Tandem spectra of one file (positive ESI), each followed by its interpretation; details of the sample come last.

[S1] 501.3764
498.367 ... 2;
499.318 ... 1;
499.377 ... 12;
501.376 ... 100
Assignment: Ion formula probably C26H54NaO7+. This ion alone may not settle the call. Retention 8.5 min.

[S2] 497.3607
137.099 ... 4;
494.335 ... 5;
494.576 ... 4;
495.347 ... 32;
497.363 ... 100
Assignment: Ion formula probably C30H50NaO4+. Retention 7.9 min.

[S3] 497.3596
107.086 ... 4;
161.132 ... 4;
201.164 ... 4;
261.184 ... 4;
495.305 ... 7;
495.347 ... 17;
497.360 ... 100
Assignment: Fragments with one fitting formula: 161.132 C12H17+, 107.086 C8H11+. No confident formula. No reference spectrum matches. Retention 7.6 min.

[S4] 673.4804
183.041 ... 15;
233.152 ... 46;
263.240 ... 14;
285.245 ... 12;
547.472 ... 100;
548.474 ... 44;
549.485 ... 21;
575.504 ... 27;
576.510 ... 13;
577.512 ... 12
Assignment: [M+H]+ of C37H69O8P; a weak lead is CCCCCC=CCC=CCCCCCCCC(=O)OC(COC(=O)CCCCCCCCCCCCC)COP(=O)(O)OCC or something close to it. Likely class: Glycerophospholipids. Retention 11.0 min.
Assigned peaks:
- m/z 183.041 C5H12O5P+
- m/z 547.472 C35H63O4+
- m/z 575.504 C37H67O4+
Structure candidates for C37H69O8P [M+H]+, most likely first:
- CCCCCC=CCC=CCCCCCCCC(=O)OC(COC(=O)CCCCCCCCCCCCC)COP(=O)(O)OCC, p=31%
- CCCCCCC=CCCCCCCCC(=O)OCC(COP(=O)(O)OCC)OC(=O)CCCCCCCC=CCCCCCC, p=4%
- something else, p=65%

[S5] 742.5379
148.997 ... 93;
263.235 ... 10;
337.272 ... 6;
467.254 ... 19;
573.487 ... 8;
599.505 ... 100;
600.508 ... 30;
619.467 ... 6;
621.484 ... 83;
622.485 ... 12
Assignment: Composition C41H77NO8P+; not identified further. Retention 11.2 min.

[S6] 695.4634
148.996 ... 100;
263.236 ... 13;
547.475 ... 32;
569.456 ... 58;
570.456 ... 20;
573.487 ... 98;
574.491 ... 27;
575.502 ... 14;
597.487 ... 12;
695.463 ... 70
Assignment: C37H69NaO8P+; most likely C37H69O8P as [M+Na]+. No structure assigned. Likely class: Glycerophospholipids. Retention 11.2 min.
Assigned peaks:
- m/z 573.487 C35H66NaO4+
- m/z 575.502 C35H68NaO4+
- m/z 597.487 C37H66NaO4+
- m/z 695.463 precursor
Structure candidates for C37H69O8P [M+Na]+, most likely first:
- CCCCCC=CCC=CCCCCCCCC(=O)OC(COC(=O)CCCCCCCCCCCCC)COP(=O)(O)OCC, p=24%
- CCCCCCC=CCCCCCCCC(=O)OCC(COP(=O)(O)OCC)OC(=O)CCCCCCCC=CCCCCCC, p=6%
- CCCCCC=CCCCCCCCC(=O)OCC(COP(=O)(O)OCC)OC(=O)CCCCCCCC=CCCCCCCC, p=5%
- CCCCCC=CCC=CCCCCCCCCCC(=O)OC(COC(=O)CCCCCCCCCCC)COP(=O)(O)OCC, p=4%
- something else, p=61%

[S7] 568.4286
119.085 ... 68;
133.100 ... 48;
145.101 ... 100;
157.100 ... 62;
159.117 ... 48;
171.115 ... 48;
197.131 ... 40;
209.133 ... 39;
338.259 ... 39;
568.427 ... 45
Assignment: Fragments with one fitting formula: 159.117 C12H15+. No confident formula. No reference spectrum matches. Retention 9.7 min.

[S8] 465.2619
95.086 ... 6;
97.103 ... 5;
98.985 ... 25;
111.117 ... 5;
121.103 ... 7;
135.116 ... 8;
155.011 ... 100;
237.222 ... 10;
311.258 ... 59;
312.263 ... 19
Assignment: A weak lead: LPG 16:1, C22H43O9P, [M+H-H2O]+. This ion alone may not settle the call. Retention 7.0 min.
Assigned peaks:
- m/z 95.086 C7H11+
- m/z 98.985 H4O4P+
- m/z 111.117 C8H15+
- m/z 155.011 C3H8O5P+
- m/z 237.222 C16H29O+
- m/z 311.258 C19H35O3+

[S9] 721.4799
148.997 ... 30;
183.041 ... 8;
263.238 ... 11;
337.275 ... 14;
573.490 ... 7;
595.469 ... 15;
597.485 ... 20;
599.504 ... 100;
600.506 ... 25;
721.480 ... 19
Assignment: Ion formula probably C39H71NaO8P+. Retention 11.1 min.

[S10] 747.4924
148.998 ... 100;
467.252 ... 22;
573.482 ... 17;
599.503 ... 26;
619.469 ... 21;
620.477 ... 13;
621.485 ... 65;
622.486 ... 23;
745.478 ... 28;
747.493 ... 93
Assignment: [M+Na]+ of C41H73O8P; a weak lead is CCCCCC=CCC=CCCCCCCCC(=O)OCC(COP(=O)(O)OCC)OC(=O)CCCCCCCC=CCC=CCCCCC or something close to it. Likely class: Glycerophospholipids. Retention 11.1 min.
Assigned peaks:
- m/z 148.998 C2H7NaO4P+
- m/z 747.493 precursor
Structure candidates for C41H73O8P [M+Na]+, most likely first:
- CCCCCC=CCC=CCCCCCCCC(=O)OCC(COP(=O)(O)OCC)OC(=O)CCCCCCCC=CCC=CCCCCC, p=50%
- CCCC=CCC=CCCCCCCCC(=O)OCC(COP(=O)(O)OCC)OC(=O)CCCCCCCCCC=CCC=CCCCCC, p=7%
- CCCCC=CCC=CCCCCCCCC(=O)OCC(COP(=O)(O)OCC)OC(=O)CCCCCCCC=CCC=CCCCCCC, p=3%
- something else, p=40%

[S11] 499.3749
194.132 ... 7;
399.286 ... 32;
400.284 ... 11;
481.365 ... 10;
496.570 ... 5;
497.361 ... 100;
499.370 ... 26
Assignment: Ion formula probably C30H52NaO4+. This scan alone may not settle the call. Retention 8.8 min.

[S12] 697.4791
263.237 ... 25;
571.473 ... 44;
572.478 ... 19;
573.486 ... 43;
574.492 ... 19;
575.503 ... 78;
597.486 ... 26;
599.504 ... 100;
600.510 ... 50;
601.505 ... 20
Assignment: C39H70O8P+; most likely C39H69O8P as [M+H]+. No structure assigned. Likely class: Glycerophospholipids. Retention 10.4 min.
Assigned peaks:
- m/z 263.237 C18H31O+
- m/z 571.473 C37H63O4+
- m/z 575.503 C37H67O4+
- m/z 599.504 C39H67O4+

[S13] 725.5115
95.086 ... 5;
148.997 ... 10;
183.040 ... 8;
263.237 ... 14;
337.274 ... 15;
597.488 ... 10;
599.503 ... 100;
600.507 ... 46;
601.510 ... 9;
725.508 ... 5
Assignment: C41H74O8P+; most likely C41H73O8P as [M+H]+. No structure assigned. Retention 11.2 min.
Assigned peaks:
- m/z 95.086 C7H11+
- m/z 263.237 C18H31O+
- m/z 337.274 C21H37O3+
- m/z 597.488 C39H65O4+
- m/z 599.503 C39H67O4+
- m/z 725.508 precursor
Structure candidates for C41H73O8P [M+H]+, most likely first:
- CCCCCC=CCC=CCCCCCCCC(=O)OCC(COP(=O)(O)OCC)OC(=O)CCCCCCCC=CCC=CCCCCC, p=30%
- CCC=CCC=CCC=CCCCCCCCCCC(=O)OC(COC(=O)CCCCCCCC=CCCCCCC)COP(=O)(O)OCC, p=9%
- something else, p=61%

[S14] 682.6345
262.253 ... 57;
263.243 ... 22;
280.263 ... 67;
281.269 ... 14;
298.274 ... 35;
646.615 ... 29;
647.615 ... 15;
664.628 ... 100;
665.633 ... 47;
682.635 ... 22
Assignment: Composition C42H84NO5+; not identified further. Likely class: Sphingolipids. Retention 10.1 min.
Assigned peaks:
- m/z 262.253 C18H32N+
- m/z 280.263 C18H34NO+
- m/z 298.274 C18H36NO2+
- m/z 646.615 C42H80NO3+
- m/z 682.635 precursor

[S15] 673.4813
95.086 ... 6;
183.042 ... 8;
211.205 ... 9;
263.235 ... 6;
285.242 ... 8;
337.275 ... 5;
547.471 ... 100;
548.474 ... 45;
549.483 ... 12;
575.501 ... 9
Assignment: [M+H]+ of C37H69O8P; a weak lead is CCCCCC=CCC=CCCCCCCCC(=O)OC(COC(=O)CCCCCCCCCCCCC)COP(=O)(O)OCC or something close to it. Retention 11.1 min.
Assigned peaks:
- m/z 95.086 C7H11+
- m/z 183.042 C5H12O5P+
- m/z 211.205 C14H27O+
- m/z 285.242 C17H33O3+
- m/z 337.275 C21H37O3+
- m/z 547.471 C35H63O4+
Structure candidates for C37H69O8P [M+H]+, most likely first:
- CCCCCC=CCC=CCCCCCCCC(=O)OC(COC(=O)CCCCCCCCCCCCC)COP(=O)(O)OCC, p=32%
- CCCCCCC=CCCCCCCCC(=O)OCC(COP(=O)(O)OCC)OC(=O)CCCCCCCC=CCCCCCC, p=4%
- something else, p=64%

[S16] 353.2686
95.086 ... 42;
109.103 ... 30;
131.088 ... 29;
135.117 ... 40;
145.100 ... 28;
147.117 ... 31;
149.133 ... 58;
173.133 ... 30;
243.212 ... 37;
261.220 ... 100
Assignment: Composition C21H37O4+; not identified further. Retention 7.7 min.
Assigned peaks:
- m/z 95.086 C7H11+
- m/z 135.117 C10H15+
- m/z 147.117 C11H15+
- m/z 149.133 C11H17+
- m/z 173.133 C13H17+

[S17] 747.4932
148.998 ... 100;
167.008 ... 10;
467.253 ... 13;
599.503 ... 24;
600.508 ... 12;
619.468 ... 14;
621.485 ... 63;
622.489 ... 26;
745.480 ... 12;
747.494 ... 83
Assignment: [M+Na]+ of C41H73O8P; a weak lead is CCCCCC=CCC=CCCCCCCCC(=O)OCC(COP(=O)(O)OCC)OC(=O)CCCCCCCC=CCC=CCCCCC or something close to it. Retention 11.1 min.
Assigned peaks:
- m/z 148.998 C2H7NaO4P+
- m/z 167.008 C2H9NaO5P+
- m/z 467.253 C23H41NaO6P+
- m/z 747.494 precursor
Structure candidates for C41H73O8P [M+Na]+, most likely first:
- CCCCCC=CCC=CCCCCCCCC(=O)OCC(COP(=O)(O)OCC)OC(=O)CCCCCCCC=CCC=CCCCCC, p=51%
- CCCC=CCC=CCCCCCCCC(=O)OCC(COP(=O)(O)OCC)OC(=O)CCCCCCCCCC=CCC=CCCCCC, p=7%
- CCCCC=CCC=CCCCCCCCC(=O)OCC(COP(=O)(O)OCC)OC(=O)CCCCCCCC=CCC=CCCCCCC, p=3%
- something else, p=39%

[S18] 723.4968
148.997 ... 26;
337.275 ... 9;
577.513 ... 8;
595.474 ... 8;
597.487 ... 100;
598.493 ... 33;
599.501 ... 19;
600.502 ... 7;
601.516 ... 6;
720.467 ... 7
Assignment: [M+Na]+ of C39H73O8P; a weak lead is CCCCCC=CCC=CCCCCCCCC(=O)OCC(COP(=O)(O)OCC)OC(=O)CCCCCCCCCCCCCCC or something close to it. Likely class: Glycerophospholipids. This ion alone may not settle the call. Retention 10.0 min.
Assigned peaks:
- m/z 148.997 C2H7NaO4P+
- m/z 337.275 C21H37O3+
- m/z 599.501 C37H68NaO4+
- m/z 601.516 C37H70NaO4+

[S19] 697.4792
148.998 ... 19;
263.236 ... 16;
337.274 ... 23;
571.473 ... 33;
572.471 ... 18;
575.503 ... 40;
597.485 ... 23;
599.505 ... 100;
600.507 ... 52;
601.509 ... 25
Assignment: A weak lead: PA 36:4, C39H69O8P, [M+H]+. Retention 9.9 min.
Assigned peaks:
- m/z 263.236 C18H31O+
- m/z 337.274 C21H37O3+
- m/z 571.473 C37H63O4+
- m/z 575.503 C37H67O4+
- m/z 599.505 C39H67O4+

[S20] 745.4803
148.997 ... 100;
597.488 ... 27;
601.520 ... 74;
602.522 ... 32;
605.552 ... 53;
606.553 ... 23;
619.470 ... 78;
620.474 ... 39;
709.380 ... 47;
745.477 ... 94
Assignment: Ion formula probably C41H71NaO8P+. Retention 10.1 min.
Assigned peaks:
- m/z 148.997 C2H7NaO4P+
- m/z 601.520 C39H69O4+
- m/z 745.477 precursor
Structure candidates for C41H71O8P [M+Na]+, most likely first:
- CCC=CCC=CCC=CCCCCCCCC(=O)OC(COC(=O)CCCCCCCC=CCC=CCCCCC)COP(=O)(O)OCC, p=30%
- CCC=CCC=CCC=CCC=CCCCCCCC(=O)OC(COC(=O)CCCCCCCC=CCCCCCC)COP(=O)(O)OCC, p=5%
- something else, p=65%

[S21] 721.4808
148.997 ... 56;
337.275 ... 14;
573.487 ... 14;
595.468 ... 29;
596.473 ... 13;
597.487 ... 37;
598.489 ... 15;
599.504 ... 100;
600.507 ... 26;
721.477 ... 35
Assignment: Ion formula probably C39H71NaO8P+. Retention 11.1 min.

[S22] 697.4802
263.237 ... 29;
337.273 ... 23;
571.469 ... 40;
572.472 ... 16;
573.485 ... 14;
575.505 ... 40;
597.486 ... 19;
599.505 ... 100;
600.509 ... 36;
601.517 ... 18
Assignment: A weak lead: PA 36:4, C39H69O8P, [M+H]+. Retention 9.9 min.
Assigned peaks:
- m/z 263.237 C18H31O+
- m/z 337.273 C21H37O3+
- m/z 575.505 C37H67O4+
- m/z 599.505 C39H67O4+

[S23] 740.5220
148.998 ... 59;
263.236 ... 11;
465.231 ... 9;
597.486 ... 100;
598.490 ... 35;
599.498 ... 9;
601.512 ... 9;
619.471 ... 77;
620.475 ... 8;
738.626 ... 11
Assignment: Ion formula probably C41H75NO8P+. Likely class: Glycerophospholipids. Retention 10.5 min.
Assigned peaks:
- m/z 597.486 C32H70O7P+
- m/z 619.471 C34H68O7P+

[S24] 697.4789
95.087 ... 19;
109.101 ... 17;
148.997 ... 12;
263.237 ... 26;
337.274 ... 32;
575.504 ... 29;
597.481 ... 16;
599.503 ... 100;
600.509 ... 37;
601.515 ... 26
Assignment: A weak lead: PA 36:4, C39H69O8P, [M+H]+. Retention 9.8 min.
Assigned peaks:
- m/z 109.101 C8H13+
- m/z 263.237 C18H31O+
- m/z 337.274 C21H37O3+
- m/z 575.504 C37H67O4+
- m/z 599.503 C39H67O4+

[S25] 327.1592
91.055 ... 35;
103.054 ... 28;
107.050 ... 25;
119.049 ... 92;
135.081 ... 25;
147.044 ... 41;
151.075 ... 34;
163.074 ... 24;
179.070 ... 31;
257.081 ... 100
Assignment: [M+H]+ of C20H22O4; a weak lead is C=CCc1ccc(Oc2cc(CC=C)cc(OC)c2O)c(OC)c1 or something close to it. Retention 7.1 min.
Assigned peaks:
- m/z 91.055 C7H7+
- m/z 103.054 C8H7+
- m/z 107.050 C7H7O+
- m/z 119.049 C8H7O+
- m/z 135.081 C9H11O+
- m/z 147.044 C9H7O2+
- m/z 151.075 C9H11O2+
- m/z 179.070 C10H11O3+
- m/z 257.081 C15H13O4+
Structure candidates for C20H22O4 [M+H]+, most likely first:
- C=CCc1ccc(Oc2cc(CC=C)cc(OC)c2O)c(OC)c1, p=40%
- something else, p=60%

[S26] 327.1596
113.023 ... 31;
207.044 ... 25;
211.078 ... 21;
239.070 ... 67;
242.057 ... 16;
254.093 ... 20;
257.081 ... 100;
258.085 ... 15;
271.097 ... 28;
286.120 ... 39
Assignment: C20H23O4+; most likely C20H22O4 as [M+H]+. No structure assigned. Retention 6.9 min.
Assigned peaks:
- m/z 113.023 C5H5O3+
- m/z 239.070 C15H11O3+
- m/z 242.057 C14H10O4+•
- m/z 257.081 C15H13O4+
- m/z 271.097 C16H15O4+
- m/z 286.120 C17H18O4+•
Structure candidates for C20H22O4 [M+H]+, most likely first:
- Dehydrodieugenol, C=CCc1cc(OC)c(O)c(-c2cc(CC=C)cc(OC)c2O)c1, p=40%
- C=CCc1cc(O)c(-c2c(O)cc(CC=C)cc2OC)c(OC)c1, p=5%
- C=CCc1cc(O)c(O)c(-c2cc(CC=C)cc(OC)c2OC)c1, p=4%
- something else, p=51%

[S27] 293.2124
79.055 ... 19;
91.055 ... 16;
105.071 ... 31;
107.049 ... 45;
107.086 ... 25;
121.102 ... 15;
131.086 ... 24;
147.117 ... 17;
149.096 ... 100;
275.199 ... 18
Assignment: C18H29O3+; most likely C18H28O3 as [M+H]+. No structure assigned. Retention 7.0 min.
Assigned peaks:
- m/z 79.055 C6H7+
- m/z 105.071 C8H9+
- m/z 107.049 C7H7O+
- m/z 107.086 C8H11+
- m/z 121.102 C9H13+
- m/z 131.086 C10H11+
- m/z 147.117 C11H15+
- m/z 149.096 C10H13O+

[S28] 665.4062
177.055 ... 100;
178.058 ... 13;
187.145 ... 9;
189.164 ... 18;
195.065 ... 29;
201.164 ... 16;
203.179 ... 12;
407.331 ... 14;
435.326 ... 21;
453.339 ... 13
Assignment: [M+H]+ of C40H56O8; a weak lead is 3-O-trans-Feruloyleuscaphic acid, COc1cc(C=CC(=O)OC2C(O)CC3(C)C(CCC4(C)C3CC=C3C5C(C(=O)O)(CCC(C)C5(C)O)CCC34C)C2(C)C)ccc1O or something close to it. Retention 7.4 min.
Assigned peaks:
- m/z 177.055 C10H9O3+
- m/z 189.164 C14H21+
- m/z 195.065 C10H11O4+
- m/z 201.164 C15H21+
- m/z 203.179 C15H23+
- m/z 407.331 C29H43O+
- m/z 435.326 C30H43O2+
Structure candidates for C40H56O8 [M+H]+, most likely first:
- 3-O-trans-Feruloyleuscaphic acid, COc1cc(C=CC(=O)OC2C(O)CC3(C)C(CCC4(C)C3CC=C3C5C(C(=O)O)(CCC(C)C5(C)O)CCC34C)C2(C)C)ccc1O, p=14%
- COc1cc(C=CC(=O)OCC2(C)C(O)CCC3(C)C2CCC2(C)C3CC=C3C4C(C(=O)O)(CCC(C)C4(C)O)CCC32C)ccc1O, p=13%
- something else, p=73%

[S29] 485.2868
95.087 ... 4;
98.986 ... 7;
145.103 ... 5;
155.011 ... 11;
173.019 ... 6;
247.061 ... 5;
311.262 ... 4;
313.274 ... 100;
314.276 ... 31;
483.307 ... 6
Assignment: A weak lead: LPG 16:0, C22H45O9P, [M+H]+. This scan alone may not settle the call. Retention 7.2 min.
Assigned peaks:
- m/z 155.011 C3H8O5P+
- m/z 313.274 C19H37O3+

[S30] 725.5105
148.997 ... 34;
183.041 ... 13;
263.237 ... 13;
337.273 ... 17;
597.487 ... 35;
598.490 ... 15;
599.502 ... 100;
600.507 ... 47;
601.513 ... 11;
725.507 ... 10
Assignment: Composition C41H74O8P+; not identified further. Retention 11.1 min.

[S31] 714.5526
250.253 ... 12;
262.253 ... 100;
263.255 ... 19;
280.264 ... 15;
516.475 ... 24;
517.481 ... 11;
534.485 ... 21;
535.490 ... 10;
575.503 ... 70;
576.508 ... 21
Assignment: A weak lead: HexCer 34:2;O3, C40H75NO9, [M+H]+. Retention 10.0 min.
Assigned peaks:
- m/z 250.253 C17H32N+
- m/z 262.253 C18H32N+
- m/z 280.264 C18H34NO+
- m/z 575.503 C37H67O4+

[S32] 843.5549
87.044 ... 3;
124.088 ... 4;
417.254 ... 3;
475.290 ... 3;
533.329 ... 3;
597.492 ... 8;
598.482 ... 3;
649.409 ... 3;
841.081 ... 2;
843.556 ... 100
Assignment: Fragments with one fitting formula: 87.044 C4H7O2+. No confident formula. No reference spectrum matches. Retention 10.8 min.

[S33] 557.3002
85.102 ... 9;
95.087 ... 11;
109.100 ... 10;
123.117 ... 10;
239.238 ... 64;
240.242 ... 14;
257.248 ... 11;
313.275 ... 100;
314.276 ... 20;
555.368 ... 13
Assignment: A weak lead: SQMG 16:0, C25H48O11S, [M+H]+. This ion alone may not settle the call. Retention 7.0 min.
Assigned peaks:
- m/z 85.102 C6H13+
- m/z 123.117 C9H15+
- m/z 239.238 C16H31O+
- m/z 257.248 C16H33O2+
- m/z 313.275 C19H37O3+

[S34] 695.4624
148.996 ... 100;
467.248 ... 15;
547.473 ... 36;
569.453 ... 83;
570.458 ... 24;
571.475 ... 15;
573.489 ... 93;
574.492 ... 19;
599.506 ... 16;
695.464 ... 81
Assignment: C37H69NaO8P+; most likely C37H69O8P as [M+Na]+. No structure assigned. Retention 11.0 min.

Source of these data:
Source given for the study: food metagenome
Acquired on: maXis
This injection: method: dilution 1x; material: Simple truth organic basil leaves
Title: GFOP - subsets - Qemistree
Keywords: food, global foodomics
MassIVE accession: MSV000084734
